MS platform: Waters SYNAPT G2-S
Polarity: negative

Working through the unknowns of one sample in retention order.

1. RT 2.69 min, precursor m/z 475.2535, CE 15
{"msms": {"475.2534": [100, "C23H39O10- precursor"], "113.0249": [4, "C5H5O3-"], "457.2456": [2, "C23H37O9- (loss of H2O)"], "259.1283": 1, "99.0099": [1, "C4H3O3-"], "75.0085": [1, "C2H3O3-"], "85.0283": [1, "C4H5O2-"], "87.0089": [1, "C3H3O3-"], "116.9279": 1, "297.2068": [1, "C17H29O4-"]}}
Result: Tentative composition C23H39O10-. Confidence 0.61.

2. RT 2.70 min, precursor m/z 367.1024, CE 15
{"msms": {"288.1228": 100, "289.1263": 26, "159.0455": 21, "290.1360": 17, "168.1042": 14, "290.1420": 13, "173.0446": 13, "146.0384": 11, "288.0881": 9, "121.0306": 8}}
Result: Tentative composition C17H19O9-. A better scan would help confirm this. Much of the strong signal is not assigned to this ion.

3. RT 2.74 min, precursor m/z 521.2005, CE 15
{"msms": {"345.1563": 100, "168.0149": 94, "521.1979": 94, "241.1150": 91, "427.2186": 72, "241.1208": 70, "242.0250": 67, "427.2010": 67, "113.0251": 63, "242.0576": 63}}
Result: Tentative composition C26H33O11-. A better scan would help confirm this.

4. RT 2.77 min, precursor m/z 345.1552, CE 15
{"msms": {"345.1551": [100, "C16H25O8- precursor"], "113.0249": [20, "C5H5O3-"], "85.0298": [15, "C4H5O2-"], "87.0091": [5, "C3H3O3-"], "75.0091": [3, "C2H3O3-"], "327.1460": [3, "C16H23O7- (loss of H2O)"], "71.0140": [3, "C3H3O2-"], "99.0093": [2, "C4H3O3-"], "116.0119": 2, "227.1297": [2, "C12H19O4-"]}}
Result: C16H25O8-; most likely C16H26O8 as [M-H]-. No structure assigned. Confidence 0.90.

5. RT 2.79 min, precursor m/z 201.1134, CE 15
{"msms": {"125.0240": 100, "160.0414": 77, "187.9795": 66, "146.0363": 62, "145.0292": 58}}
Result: Tentative composition C10H17O4-. Much of the strong signal is not assigned to this ion.

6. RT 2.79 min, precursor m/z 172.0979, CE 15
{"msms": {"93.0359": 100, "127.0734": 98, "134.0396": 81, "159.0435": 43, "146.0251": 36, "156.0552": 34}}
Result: Tentative composition C8H14NO3-. Much of the strong signal is not assigned to this ion.

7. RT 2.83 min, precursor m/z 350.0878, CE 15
{"msms": {"113.0254": [100, "C5H5O3-"], "115.0034": [74, "C4H3O4-"], "168.0285": 68, "85.0292": [61, "C4H5O2-"], "99.0081": [60, "C4H3O3-"], "71.0132": [44, "C3H3O2-"], "130.0681": 37, "174.0535": 33, "157.0921": 32, "187.1099": 32}}
Result: Tentative composition C16H16NO8-. Confidence 0.57.
Candidates for C16H17NO8 [M-H]-, with the chance of each: O=C(O)C1OC(OC2C(=NO)C=Cc3ccccc32)C(O)C(O)C1O 13%; Indolylacetylglucuronide, O=C(Cc1c[nH]c2ccccc12)OC1OC(C(=O)O)C(O)C(O)C1O 11%; Cc1cc(=O)c2ccccc2n1OC1OC(C(=O)O)C(O)C(O)C1O 4%; O=C(O)C1OC(ON(O)c2ccc3ccccc3c2)C(O)C(O)C1O 4%; not listed 68%

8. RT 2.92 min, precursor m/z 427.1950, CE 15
{"msms": {"427.1955": [100, "C21H31O9- precursor"], "177.1298": [9, "C12H17O-"], "113.0241": [8, "C5H5O3-"], "187.0085": [4, "C3H7O9-"], "149.0998": 3, "85.0302": [2, "C4H5O2-"], "75.0085": [2, "C2H3O3-"], "115.0031": [2, "C4H3O4-"], "114.0295": 2, "175.0252": [2, "C6H7O6-"]}}
Result: Tentative composition C21H31O9-. A better scan would help confirm this. Confidence 0.75.
